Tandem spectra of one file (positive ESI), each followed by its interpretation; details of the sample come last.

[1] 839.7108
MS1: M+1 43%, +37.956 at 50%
* 95.0855 (12) <C7H11+>
* 109.1012 (8) <C8H13+>
* 226.9519 (6)
* 261.7336 (5)
* 291.7311 (6)
* 305.7461 (6)
* 344.7738 (6)
* 430.9130 (7)
* 492.4148 (7)
* 537.4885 (14) <C34H65O4+>
* 557.4553 (8)
* 561.4892 (6) <C36H65O4+>
* 563.5049 (8) <C36H67O4+>
* 571.4678 (7) <C35H64NaO4+>
* 583.4705 (16) <C36H64NaO4+>
* 597.4860 (11) <C37H66NaO4+>
* 839.7106 (999) <C52H96NaO6+ precursor>
Interpretation: C52H96NaO6+; most likely C52H96O6 as [M+Na]+. No structure assigned. This scan alone may not settle the call. Estimated probability 0.90. RT = 12.3 min Collision energy 35.

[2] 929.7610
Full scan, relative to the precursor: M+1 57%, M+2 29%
* 95.0856 (10) <C7H11+>
* 112.0907 (6)
* 119.0856 (6) <C9H11+>
* 133.0859 (8)
* 177.1122 (12)
* 321.6834 (7)
* 335.7332 (8)
* 342.9587 (7)
* 409.0169 (7)
* 556.4443 (7) <C34H61NaO4+•>
* 575.5059 (12)
* 597.4865 (24)
* 647.5011 (14)
* 649.5206 (11) <C43H69O4+>
* 651.5370 (15) <C43H71O4+>
* 673.5189 (29) <C43H70NaO4+>
* 904.4380 (8)
* 929.7576 (999) <C59H102NaO6+ precursor>
Interpretation: Best ion formula, uncertain: C59H102NaO6+. RT = 12.2 min Collision energy 35.

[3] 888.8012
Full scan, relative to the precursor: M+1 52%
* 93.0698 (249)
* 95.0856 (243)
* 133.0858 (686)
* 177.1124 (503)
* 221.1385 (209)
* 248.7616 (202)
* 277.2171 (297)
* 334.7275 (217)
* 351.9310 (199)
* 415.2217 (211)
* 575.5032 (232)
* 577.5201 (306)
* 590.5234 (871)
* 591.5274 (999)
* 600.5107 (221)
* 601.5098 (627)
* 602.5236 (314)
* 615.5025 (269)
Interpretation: Best ion formula, uncertain: C56H106NO6+. RT = 12.2 min Collision energy 35.

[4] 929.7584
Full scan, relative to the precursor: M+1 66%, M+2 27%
* 95.0854 (12) <C7H11+>
* 133.0859 (5)
* 339.2896 (12) <C21H39O3+>
* 603.5359 (16) <C39H71O4+>
* 625.5178 (35)
* 647.5013 (41)
* 673.5178 (6) <C43H70NaO4+>
* 929.7571 (999) <C59H102NaO6+ precursor>
Interpretation: Best ion formula, uncertain: C59H102NaO6+. RT = 12.3 min Collision energy 35.

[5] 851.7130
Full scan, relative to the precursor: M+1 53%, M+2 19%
* 95.0855 (10) <C7H11+>
* 109.1012 (7) <C8H13+>
* 121.1011 (7)
* 547.4731 (9) <C35H63O4+>
* 549.4882 (17) <C35H65O4+>
* 569.4553 (20)
* 571.4695 (16)
* 573.4879 (17) <C37H65O4+>
* 575.5035 (9) <C37H67O4+>
* 595.4700 (19) <C37H64NaO4+>
* 597.4857 (15)
* 851.7103 (999) <C53H96NaO6+ precursor>
Interpretation: C53H96NaO6+; most likely C53H96O6 as [M+Na]+. No structure assigned. Estimated probability 0.89. RT = 12.1 min Collision energy 35.

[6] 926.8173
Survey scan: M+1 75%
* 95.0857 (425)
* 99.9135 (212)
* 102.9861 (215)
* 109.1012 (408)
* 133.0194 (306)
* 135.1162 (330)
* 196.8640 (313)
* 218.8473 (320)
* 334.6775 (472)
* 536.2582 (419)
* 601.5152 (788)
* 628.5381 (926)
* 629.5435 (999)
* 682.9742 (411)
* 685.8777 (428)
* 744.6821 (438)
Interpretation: The ion is C59H108NO6+. RT = 12.0 min Collision energy 35.

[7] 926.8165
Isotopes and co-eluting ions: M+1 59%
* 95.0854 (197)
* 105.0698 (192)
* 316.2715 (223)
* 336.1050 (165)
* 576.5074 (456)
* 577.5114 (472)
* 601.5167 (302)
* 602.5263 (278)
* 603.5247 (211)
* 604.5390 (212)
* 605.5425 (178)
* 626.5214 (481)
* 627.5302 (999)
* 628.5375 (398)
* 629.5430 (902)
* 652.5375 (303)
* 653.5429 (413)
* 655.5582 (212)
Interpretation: The ion is C59H108NO6+. RT = 12.2 min Collision energy 35.

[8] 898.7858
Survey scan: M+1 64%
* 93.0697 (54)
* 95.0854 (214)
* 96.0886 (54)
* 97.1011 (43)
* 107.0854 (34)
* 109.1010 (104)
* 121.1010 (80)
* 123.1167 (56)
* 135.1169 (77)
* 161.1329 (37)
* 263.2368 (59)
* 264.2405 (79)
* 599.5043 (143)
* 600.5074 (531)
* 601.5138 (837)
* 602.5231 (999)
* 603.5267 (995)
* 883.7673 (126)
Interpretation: The ion is C57H104NO6+. RT = 12.0 min Collision energy 35.

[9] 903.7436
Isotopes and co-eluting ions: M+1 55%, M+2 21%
* 95.0856 (325) <C7H11+>
* 109.1011 (160) <C8H13+>
* 117.0909 (193) <C6H13O2+>
* 133.0859 (999)
* 175.0961 (193) <C8H15O4+>
* 177.1123 (373)
* 341.3425 (264) <C22H45O2+>
* 498.0263 (169)
* 576.1609 (153)
* 600.5068 (401)
* 601.5224 (195)
* 602.5231 (507)
* 621.4882 (275) <C41H65O4+>
* 622.4911 (676) <C39H67NaO4+•>
* 623.5005 (346)
* 624.5066 (722) <C39H69NaO4+•>
* 676.2910 (186)
* 887.6697 (285)
Interpretation: C57H100NaO6+; most likely C57H100O6 as [M+Na]+. No structure assigned. Estimated probability 0.77. RT = 12.1 min Collision energy 35.

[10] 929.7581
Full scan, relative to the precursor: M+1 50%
* 95.0854 (16) <C7H11+>
* 100.0027 (6)
* 109.1008 (7) <C8H13+>
* 133.0859 (21)
* 135.1169 (9)
* 433.0592 (9)
* 617.9409 (10)
* 623.5010 (16)
* 625.5203 (17) <C41H69O4+>
* 647.5019 (21)
* 649.5175 (17)
* 751.2114 (10)
* 929.7571 (999) <C59H102NaO6+ precursor>
Interpretation: C59H102NaO6+; most likely C59H102O6 as [M+Na]+. No structure assigned. Estimated probability 0.73. RT = 12.2 min Collision energy 35.

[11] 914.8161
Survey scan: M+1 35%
* 109.1012 (260) <C8H13+>
* 119.0009 (214)
* 151.1121 (222) <C10H15O+>
* 154.9301 (189)
* 275.2011 (724) <C18H27O2+>
* 277.2159 (377) <C18H29O2+>
* 282.7179 (195)
* 303.2318 (393) <C20H31O2+>
* 321.3535 (222)
* 340.4171 (218)
* 342.9478 (236)
* 577.5193 (309) <C37H69O4+>
* 603.5352 (487) <C39H71O4+>
* 605.5506 (527) <C39H73O4+>
* 607.3351 (206)
* 615.4989 (999) <C39H67O5+>
* 641.5151 (500)
* 897.7527 (368)
Interpretation: Best ion formula, uncertain: C58H108NO6+. Estimated probability 0.73. RT = 12.2 min Collision energy 35.

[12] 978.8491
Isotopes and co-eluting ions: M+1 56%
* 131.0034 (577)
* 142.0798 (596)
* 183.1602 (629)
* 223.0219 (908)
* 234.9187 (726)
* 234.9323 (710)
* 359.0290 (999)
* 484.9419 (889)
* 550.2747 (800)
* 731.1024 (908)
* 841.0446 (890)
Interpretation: Best ion formula, uncertain: C63H112NO6+. Some main peaks are unassigned, so the spectrum may be mixed. RT = 12.3 min Collision energy 35.

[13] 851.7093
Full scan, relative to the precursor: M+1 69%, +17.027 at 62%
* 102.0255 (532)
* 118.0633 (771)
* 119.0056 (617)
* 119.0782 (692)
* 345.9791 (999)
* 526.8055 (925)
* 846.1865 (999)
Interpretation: Best ion formula, uncertain: C55H95O6+. This scan alone may not settle the call. Some main peaks are unassigned, so the spectrum may be mixed. RT = 12.2 min Collision energy 35.

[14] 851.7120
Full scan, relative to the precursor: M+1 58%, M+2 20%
* 95.0854 (11) <C7H11+>
* 135.1170 (7)
* 547.4730 (7) <C35H63O4+>
* 549.4880 (15) <C35H65O4+>
* 569.4557 (11)
* 571.4704 (20)
* 573.4872 (15)
* 575.5018 (11)
* 595.4694 (15) <C37H64NaO4+>
* 597.4855 (17)
* 623.5020 (9) <C39H68NaO4+>
* 851.7108 (999) <C53H96NaO6+ precursor>
Interpretation: C53H96NaO6+; most likely C53H96O6 as [M+Na]+. No structure assigned. Class: Glycerolipids. Estimated probability 0.89. RT = 12.0 min Collision energy 35.

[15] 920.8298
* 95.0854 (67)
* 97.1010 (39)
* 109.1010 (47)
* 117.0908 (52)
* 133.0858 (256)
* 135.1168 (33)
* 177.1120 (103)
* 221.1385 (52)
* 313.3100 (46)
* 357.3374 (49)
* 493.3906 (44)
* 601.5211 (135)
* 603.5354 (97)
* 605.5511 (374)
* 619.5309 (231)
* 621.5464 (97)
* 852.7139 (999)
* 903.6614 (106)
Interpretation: The ion is C57H110NO7+. The spectrum may be mixed. RT = 12.0 min Collision energy 35.

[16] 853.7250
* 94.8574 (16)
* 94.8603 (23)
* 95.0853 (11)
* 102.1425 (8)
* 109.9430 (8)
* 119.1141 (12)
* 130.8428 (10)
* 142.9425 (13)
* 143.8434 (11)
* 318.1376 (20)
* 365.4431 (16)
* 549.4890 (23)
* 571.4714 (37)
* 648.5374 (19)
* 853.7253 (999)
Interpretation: The ion is C53H98NaO6+. This scan alone may not settle the call. RT = 12.3 min Collision energy 35.

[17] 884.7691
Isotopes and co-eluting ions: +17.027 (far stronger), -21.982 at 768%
* 95.0856 (178) <C7H11+>
* 105.0699 (159) <C8H9+>
* 119.0851 (102) <C9H11+>
* 165.0905 (106) <C10H13O2+>
* 170.1959 (108)
* 179.0279 (107)
* 191.2187 (96)
* 194.7871 (95)
* 227.2009 (140) <C14H27O2+>
* 352.7097 (141)
* 372.4278 (112)
* 529.1086 (140)
* 563.5037 (999) <C36H67O4+>
* 585.4860 (130) <C38H65O4+>
* 611.5013 (286) <C40H67O4+>
* 627.7048 (134)
* 656.9692 (141)
* 862.5394 (153)
Interpretation: Best ion formula, uncertain: C56H102NO6+. RT = 12.1 min Collision energy 35.

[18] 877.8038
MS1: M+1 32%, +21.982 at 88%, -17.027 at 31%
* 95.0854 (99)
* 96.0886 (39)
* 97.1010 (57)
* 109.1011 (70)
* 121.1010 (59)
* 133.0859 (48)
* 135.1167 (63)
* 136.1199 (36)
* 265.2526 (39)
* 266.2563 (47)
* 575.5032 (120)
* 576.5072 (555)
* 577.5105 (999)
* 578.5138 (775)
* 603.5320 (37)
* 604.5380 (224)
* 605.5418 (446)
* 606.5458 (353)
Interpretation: Best ion formula, uncertain: C55H106NO6+. The selected precursor is its M+1 isotope peak. RT = 12.4 min Collision energy 35.

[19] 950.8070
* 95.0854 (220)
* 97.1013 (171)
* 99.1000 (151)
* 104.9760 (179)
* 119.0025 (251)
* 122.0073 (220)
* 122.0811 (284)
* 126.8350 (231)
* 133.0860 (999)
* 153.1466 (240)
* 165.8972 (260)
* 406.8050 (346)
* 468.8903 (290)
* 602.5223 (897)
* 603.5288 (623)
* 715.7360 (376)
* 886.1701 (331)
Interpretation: The ion is C61H106NO6+. The selected precursor is its M+2 isotope peak. RT = 12.0 min Collision energy 35.

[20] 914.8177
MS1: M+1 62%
* 95.0855 (232) <C7H11+>
* 275.2008 (999) <C18H27O2+>
* 277.2167 (144) <C18H29O2+>
* 313.8063 (90)
* 314.6762 (99)
* 331.2271 (169) <C21H31O3+>
* 600.5046 (187)
* 601.5160 (272)
* 602.5270 (104) <C39H70O4+•>
* 603.5308 (180)
* 605.5509 (994) <C39H73O4+>
* 613.4827 (648)
* 615.4987 (623) <C39H67O5+>
* 616.5381 (260)
* 617.5471 (204)
* 770.5256 (114)
* 879.7446 (133)
* 897.7571 (314)
Interpretation: Best ion formula, uncertain: C58H108NO6+. Estimated probability 0.67. RT = 12.3 min Collision energy 35.

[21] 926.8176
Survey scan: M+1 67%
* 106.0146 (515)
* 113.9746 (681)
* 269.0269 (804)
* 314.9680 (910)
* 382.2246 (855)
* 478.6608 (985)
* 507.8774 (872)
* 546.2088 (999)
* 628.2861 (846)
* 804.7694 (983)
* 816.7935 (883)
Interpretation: Best ion formula, uncertain: C59H108NO6+. Some main peaks are unassigned, so the spectrum may be mixed. RT = 12.1 min Collision energy 35.

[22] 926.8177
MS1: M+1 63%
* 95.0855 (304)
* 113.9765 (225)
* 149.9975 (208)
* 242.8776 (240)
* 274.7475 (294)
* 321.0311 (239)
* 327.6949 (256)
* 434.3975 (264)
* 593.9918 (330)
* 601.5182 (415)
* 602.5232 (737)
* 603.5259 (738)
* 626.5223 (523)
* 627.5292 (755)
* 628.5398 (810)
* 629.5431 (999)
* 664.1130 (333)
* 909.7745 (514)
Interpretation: The ion is C59H108NO6+. RT = 12.1 min Collision energy 35.

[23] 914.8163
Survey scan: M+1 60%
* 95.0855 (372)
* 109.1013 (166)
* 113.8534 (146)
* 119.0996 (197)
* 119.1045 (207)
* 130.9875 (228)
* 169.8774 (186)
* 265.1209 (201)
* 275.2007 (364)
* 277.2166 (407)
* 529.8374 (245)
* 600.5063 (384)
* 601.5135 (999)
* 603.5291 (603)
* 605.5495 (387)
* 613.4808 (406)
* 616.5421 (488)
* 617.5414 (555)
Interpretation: The ion is C58H108NO6+. RT = 12.3 min Collision energy 35.

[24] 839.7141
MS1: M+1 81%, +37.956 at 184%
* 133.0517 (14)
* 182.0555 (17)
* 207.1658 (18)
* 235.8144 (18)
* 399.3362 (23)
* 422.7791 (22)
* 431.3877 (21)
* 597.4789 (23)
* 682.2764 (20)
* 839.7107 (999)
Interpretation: The ion is C52H96NaO6+. This scan alone may not settle the call. RT = 12.1 min Collision energy 35.

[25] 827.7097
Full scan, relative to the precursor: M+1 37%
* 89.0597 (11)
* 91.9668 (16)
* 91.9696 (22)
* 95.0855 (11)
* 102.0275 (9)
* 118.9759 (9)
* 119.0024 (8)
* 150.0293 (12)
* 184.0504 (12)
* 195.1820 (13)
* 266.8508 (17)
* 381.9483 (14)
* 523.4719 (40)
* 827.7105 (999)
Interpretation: The ion is C51H96NaO6+. Another ion of the same compound would help confirm this. RT = 12.3 min Collision energy 35.

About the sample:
Sample origin: Homo sapiens
MS platform: Obitrap ID-X Tribrid
Time: 2-10 days (fresh, pre-placement)
Method: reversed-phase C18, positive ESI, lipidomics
Decomposition stage: Fresh
Material: tibial bone
Clinical group: deceased body donor
Project: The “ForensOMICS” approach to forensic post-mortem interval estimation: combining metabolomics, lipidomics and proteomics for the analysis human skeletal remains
